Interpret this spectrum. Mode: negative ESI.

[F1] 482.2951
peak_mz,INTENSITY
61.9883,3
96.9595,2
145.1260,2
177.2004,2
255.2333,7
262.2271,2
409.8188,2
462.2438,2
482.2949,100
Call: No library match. Candidate ion formulas, none certain: C26H44NO5S-, score 0.62. If C26H44NO5S-: fragments: 255.2333 C16H31O2-, 96.9595 HO4S-. RT = 744 s CE 30.

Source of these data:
Instrument: Thermo Scientific Q Exactive Plus
Accession: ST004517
